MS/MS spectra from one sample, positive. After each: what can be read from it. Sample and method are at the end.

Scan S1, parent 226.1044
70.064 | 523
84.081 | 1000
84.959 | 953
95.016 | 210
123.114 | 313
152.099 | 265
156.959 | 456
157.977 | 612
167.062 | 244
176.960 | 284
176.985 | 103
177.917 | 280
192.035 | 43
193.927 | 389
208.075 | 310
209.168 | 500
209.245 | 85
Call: Not annotated. Observed at 9.0 min.

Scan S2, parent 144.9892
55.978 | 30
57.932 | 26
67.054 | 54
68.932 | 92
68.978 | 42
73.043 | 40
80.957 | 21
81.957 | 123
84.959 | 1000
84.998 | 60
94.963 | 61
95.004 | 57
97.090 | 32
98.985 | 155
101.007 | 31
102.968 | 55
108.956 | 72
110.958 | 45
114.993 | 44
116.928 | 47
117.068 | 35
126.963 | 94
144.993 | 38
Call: Reads as inorganic or metal-containing ion. Estimated probability 0.80. Observed at 9.0 min.

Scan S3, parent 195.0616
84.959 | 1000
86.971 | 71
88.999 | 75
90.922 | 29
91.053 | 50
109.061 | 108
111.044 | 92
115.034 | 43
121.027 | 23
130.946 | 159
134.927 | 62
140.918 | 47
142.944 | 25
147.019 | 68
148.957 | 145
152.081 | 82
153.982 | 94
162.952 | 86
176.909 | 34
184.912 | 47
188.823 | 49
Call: Mass differences fit C3H2O3 to 109.061. Observed at 9.2 min.

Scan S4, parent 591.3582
79.053 | 34
83.048 | 51
87.043 | 50 "C4H7O2+"
89.060 | 1000 "C4H9O2+"
91.073 | 35
95.051 | 52
95.085 | 22
97.066 | 39
123.079 | 27
131.069 | 21
133.085 | 373 "C6H13O3+"
143.082 | 24
175.095 | 25
177.112 | 146 "C8H17O4+"
210.132 | 41
219.140 | 28
221.139 | 78
243.134 | 46
295.191 | 25
391.209 | 38
392.236 | 31
473.288 | 23
Call: [M+H]+ of C26H54O14; best candidate, uncertain: HO-PEG13-OH, OCCOCCOCCOCCOCCOCCOCCOCCOCCOCCOCCOCCOCCO. A better scan would help confirm this. Estimated probability 0.56. Observed at 9.4 min.
Chance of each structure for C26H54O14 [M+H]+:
0.56 HO-PEG13-OH, OCCOCCOCCOCCOCCOCCOCCOCCOCCOCCOCCOCCOCCO
0.44 none of these

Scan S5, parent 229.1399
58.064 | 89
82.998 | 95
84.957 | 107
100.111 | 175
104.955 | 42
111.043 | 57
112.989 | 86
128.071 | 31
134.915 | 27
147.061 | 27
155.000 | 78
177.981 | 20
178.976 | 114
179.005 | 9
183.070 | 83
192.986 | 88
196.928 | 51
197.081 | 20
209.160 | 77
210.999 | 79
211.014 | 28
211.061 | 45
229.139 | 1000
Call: Unassigned. Observed at 9.4 min.

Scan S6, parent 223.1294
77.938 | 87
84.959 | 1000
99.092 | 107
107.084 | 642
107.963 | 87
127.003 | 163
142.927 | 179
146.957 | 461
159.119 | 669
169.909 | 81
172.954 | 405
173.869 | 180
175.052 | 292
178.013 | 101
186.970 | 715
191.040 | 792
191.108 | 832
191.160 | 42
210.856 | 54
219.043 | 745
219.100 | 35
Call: No annotation. Observed at 9.4 min.

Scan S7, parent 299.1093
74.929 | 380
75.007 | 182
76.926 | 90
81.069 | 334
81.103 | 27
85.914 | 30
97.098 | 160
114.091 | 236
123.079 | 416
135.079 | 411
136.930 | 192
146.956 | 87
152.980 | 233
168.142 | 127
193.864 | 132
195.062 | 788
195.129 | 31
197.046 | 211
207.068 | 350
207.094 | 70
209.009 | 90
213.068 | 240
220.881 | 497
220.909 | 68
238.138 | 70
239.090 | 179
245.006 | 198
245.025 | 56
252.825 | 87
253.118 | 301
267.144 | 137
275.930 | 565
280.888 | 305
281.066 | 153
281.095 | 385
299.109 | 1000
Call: Tentative composition C12H20NaO7+. Observed at 9.5 min.

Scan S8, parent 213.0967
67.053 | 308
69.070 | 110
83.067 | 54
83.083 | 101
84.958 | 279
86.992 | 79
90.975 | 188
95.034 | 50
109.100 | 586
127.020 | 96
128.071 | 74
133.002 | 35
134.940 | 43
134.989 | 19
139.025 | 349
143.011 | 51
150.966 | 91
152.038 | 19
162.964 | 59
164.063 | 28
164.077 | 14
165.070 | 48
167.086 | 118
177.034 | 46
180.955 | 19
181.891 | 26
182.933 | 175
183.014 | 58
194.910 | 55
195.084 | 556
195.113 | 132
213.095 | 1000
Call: No confident match or formula. Observed at 9.5 min.

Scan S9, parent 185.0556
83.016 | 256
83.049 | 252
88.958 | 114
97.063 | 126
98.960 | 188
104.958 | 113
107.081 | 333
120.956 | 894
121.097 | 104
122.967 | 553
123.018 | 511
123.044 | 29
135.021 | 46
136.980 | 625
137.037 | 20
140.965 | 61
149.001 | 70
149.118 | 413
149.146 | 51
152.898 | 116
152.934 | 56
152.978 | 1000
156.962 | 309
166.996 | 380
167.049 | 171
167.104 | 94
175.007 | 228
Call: Unknown. Observed at 9.5 min.

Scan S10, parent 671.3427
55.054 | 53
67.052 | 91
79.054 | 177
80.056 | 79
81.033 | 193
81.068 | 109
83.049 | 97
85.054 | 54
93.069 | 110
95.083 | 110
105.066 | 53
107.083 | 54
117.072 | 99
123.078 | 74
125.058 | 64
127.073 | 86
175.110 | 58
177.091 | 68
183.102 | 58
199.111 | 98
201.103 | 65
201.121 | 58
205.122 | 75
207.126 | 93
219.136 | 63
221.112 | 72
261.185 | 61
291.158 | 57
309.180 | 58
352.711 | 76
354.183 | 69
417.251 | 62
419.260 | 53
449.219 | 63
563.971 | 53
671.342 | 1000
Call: No confident match or formula. Observed at 9.7 min.

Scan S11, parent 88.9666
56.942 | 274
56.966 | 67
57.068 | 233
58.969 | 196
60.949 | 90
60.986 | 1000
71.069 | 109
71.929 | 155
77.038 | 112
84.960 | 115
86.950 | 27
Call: Reads as inorganic or metal-containing ion. Estimated probability 0.80. Observed at 9.8 min.

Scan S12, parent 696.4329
67.055 | 82 "C5H7+"
79.056 | 74
81.033 | 149 "C5H5O+"
83.050 | 153
85.065 | 89
87.044 | 298 "C4H7O2+"
89.060 | 1000 "C4H9O2+"
91.053 | 86 "C7H7+"
95.045 | 89
101.061 | 144
105.068 | 71
108.090 | 83
125.058 | 116
131.068 | 116
133.085 | 743 "C6H13O3+"
150.095 | 71
157.098 | 78
159.079 | 72 "C11H11O+"
173.096 | 99 "C12H13O+"
175.093 | 69
177.088 | 88
177.111 | 290 "C8H17O4+"
193.084 | 76
209.137 | 82 "C9H21O5+"
237.151 | 81
265.169 | 77
309.190 | 164 "C14H29O7+"
399.259 | 68 "C18H39O9+"
410.142 | 92
434.251 | 101
453.291 | 74
459.273 | 70
519.765 | 96
565.333 | 94
623.633 | 71
679.402 | 129
Call: Tentatively HO-PEG15-OH, OCCOCCOCCOCCOCCOCCOCCOCCOCCOCCOCCOCCOCCOCCOCCO or a related isomer (C30H62O16, [M+NH4]+). Estimated probability 0.58. Observed at 9.9 min.
Chance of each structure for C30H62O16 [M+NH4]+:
0.43 HO-PEG15-OH, OCCOCCOCCOCCOCCOCCOCCOCCOCCOCCOCCOCCOCCOCCOCCO
0.57 none of these

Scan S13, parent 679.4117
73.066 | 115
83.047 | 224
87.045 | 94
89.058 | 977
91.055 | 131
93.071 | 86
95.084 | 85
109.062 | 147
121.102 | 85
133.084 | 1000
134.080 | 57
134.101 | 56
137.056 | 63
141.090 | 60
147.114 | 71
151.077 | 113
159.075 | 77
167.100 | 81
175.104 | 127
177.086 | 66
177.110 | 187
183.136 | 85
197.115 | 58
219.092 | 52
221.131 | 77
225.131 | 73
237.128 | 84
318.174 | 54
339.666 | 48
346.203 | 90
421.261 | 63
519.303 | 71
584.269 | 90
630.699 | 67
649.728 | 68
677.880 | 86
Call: Tentative composition C30H63O16+. A better scan would help confirm this. Much of the strong signal is not assigned to this ion. Observed at 9.9 min.

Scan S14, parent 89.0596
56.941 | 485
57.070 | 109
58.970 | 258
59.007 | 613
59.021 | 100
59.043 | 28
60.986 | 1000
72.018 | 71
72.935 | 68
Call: Tentative composition C4H9O2+. A better scan would help confirm this. Much of the strong signal is not assigned to this ion. Observed at 9.9 min.

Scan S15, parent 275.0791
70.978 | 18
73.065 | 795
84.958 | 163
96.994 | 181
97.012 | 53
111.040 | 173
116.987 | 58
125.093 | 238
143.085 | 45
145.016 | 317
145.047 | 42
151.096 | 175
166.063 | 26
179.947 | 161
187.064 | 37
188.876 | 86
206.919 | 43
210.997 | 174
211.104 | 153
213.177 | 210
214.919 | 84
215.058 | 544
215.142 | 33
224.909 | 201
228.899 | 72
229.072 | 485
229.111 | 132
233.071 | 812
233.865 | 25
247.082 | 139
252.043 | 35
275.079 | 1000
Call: Mass differences fit CH2O2 to 229.072, C2H4O2 to 215.058. Observed at 9.9 min.

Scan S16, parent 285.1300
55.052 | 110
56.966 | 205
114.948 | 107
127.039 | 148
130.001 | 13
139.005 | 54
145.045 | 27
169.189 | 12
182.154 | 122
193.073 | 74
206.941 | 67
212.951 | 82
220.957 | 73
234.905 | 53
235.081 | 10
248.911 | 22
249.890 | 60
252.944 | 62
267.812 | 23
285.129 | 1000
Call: Ion formula C12H22NaO6+; adduct and structure open. Another ion of the same compound would help confirm this. Observed at 10.0 min.

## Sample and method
Organism: Mus musculus
Acquired on: 6545 Q-TOF LC/MS
This injection: health: ARDS model; latitude and longitude as deposited: 40.00 N, 83.02 W; material: bronchoalveolar lavage fluid; extract: chloroform-methanol-water (1:3:1); treatment: sham (no EV treatment)
Project: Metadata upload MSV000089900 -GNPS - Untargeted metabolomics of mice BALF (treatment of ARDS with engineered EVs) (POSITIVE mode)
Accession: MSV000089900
